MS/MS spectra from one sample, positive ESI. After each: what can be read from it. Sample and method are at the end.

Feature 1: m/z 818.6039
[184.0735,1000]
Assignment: Ion formula probably C48H85NO7P+. This scan alone may not settle the call. Confidence 0.69.
Assigned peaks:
  184.0735 = C5H15NO4P+

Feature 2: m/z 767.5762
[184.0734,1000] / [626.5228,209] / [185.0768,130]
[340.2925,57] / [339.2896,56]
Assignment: Ion formula probably C44H81NO7P+. The selected precursor is its M+1 isotope peak. Confidence 0.78.

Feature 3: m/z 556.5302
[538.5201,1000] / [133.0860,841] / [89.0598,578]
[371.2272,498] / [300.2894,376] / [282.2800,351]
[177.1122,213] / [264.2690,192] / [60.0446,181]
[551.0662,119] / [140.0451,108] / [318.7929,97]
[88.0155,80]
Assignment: A weak lead: Cer 34:0;O3, C34H69NO4, [M+H]+. Confidence 0.54.
Assigned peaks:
  538.5201 = C34H68NO3+ (loss of H2O)
  300.2894 = C18H38NO2+
  282.2800 = C18H36NO+
  264.2690 = C18H34N+
  60.0446 = C2H6NO+

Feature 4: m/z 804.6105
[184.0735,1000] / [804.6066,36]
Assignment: Ion formula probably C44H87NO9P+. This scan alone may not settle the call. Confidence 0.70.
Assigned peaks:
  804.6066 = C44H87NO9P+ precursor
  184.0735 = C5H15NO4P+

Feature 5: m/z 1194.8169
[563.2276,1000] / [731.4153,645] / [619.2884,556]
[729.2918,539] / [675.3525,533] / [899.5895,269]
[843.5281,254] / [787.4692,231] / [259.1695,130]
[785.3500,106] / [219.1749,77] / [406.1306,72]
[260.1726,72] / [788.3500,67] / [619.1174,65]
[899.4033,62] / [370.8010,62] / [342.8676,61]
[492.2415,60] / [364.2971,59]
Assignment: Ion formula probably C73H112NO12+. Confidence 0.35.
Assigned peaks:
  899.5895 = C52H83O12+
  843.5281 = C48H75O12+
  787.4692 = C47H65NO9+•
  731.4153 = C44H59O9+
  729.2918 = C41H45O12+
  675.3525 = C40H51O9+
  406.1306 = C23H20NO6+
  259.1695 = C17H23O2+
  219.1749 = C15H23O+

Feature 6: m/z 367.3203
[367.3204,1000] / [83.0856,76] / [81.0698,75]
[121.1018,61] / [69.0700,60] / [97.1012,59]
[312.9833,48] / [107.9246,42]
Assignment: Ion formula probably C23H43O3+. Confidence 0.71.
Assigned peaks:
  367.3204 = C23H43O3+ precursor
  121.1018 = C9H13+
  97.1012 = C7H13+
  83.0856 = C6H11+
  81.0698 = C6H9+
  69.0700 = C5H9+
Chance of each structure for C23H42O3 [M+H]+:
  CCCCC1OC2(CCCC(CCC(C)C=C(C)C(C)O)O2)CCC1C (0.17)
  Elevafuranone, CCCCCCCCCCCCCCCCC1(C)OC(CCO)=CC1=O (0.05)
  not listed (0.78)

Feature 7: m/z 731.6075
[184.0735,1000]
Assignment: Composition C41H84N2O6P+; not identified further. Likely class: Sphingolipids. Confidence 1.00.
Assigned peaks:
  184.0735 = C5H15NO4P+

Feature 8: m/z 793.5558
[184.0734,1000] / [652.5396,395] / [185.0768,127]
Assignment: Ion formula probably C45H79NO8P+. Likely class: Glycerophospholipids. The selected precursor is its M+1 isotope peak. Confidence 0.82.

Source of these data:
Source: Homo sapiens
Instrument: Thermo Q Exactive Orbitrap
Extract: butanol-methanol (1:1)
Material: LNCaP AI cells
Method: positive polarity, reversed-phase C18
Strain: LNCaP AI
Run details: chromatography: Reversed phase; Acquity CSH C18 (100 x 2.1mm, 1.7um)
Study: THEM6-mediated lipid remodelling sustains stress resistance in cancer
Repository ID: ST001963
